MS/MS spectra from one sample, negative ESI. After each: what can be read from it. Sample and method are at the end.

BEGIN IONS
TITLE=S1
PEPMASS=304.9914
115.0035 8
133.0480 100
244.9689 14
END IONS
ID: Reads as inorganic or metal-containing ion. A better scan would help confirm this. (p = 0.78). Observed at 17.0 min. CE 35.

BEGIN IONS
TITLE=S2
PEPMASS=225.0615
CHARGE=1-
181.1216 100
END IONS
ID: Composition C7H13O8-; not identified further. A better scan would help confirm this. Some main peaks are unassigned, so the spectrum may be mixed. Observed at 17.1 min. CE 35.

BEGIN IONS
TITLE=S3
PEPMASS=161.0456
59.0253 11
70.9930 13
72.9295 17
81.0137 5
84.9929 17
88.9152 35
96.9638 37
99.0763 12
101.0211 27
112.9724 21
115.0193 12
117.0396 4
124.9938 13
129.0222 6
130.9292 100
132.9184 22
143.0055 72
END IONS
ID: Best ion formula, uncertain: C6H9O5-. A better scan would help confirm this. Some main peaks are unassigned, so the spectrum may be mixed. Observed at 17.1 min. CE 35.

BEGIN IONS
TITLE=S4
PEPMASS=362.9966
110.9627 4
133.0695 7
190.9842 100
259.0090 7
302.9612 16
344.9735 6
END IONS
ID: Reads as inorganic or metal-containing ion. (p = 0.65). Observed at 17.1 min. CE 35.

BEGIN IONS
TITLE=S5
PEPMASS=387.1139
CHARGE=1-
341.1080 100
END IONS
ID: Composition C13H23O13-; not identified further. A better scan would help confirm this. (p = 0.93). Observed at 17.2 min. CE 35.
Fragment ions: 341.1080: C12H21O11- loss of CH2O2

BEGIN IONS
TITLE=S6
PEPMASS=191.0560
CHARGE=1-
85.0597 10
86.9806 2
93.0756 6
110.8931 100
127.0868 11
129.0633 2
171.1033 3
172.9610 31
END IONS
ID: Best ion formula, uncertain: C7H11O6-. Some main peaks are unassigned, so the spectrum may be mixed. The spectrum may be mixed. Observed at 17.3 min. CE 35.

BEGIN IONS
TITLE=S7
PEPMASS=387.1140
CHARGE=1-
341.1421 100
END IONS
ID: Composition C13H23O13-; not identified further. A better scan would help confirm this. Some main peaks are unassigned, so the spectrum may be mixed. Observed at 17.3 min. CE 35.

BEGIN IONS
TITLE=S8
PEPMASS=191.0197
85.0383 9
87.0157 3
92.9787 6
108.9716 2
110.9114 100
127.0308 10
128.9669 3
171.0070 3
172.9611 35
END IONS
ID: Best ion formula, uncertain: C6H7O7-. A better scan would help confirm this. Some main peaks are unassigned, so the spectrum may be mixed. The spectrum may be mixed. Observed at 17.3 min. CE 35.

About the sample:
Listed for the study as a whole: Petroselinum crispum, blank sample
Mass spectrometer: LTQ-FT (Thermo Fisher Scientific)
This injection: organism: Petroselinum crispum; tissue: shoot; cultivar: Paramount; treatment: greenhouse grown
Project: LC-MS analysis of parsley
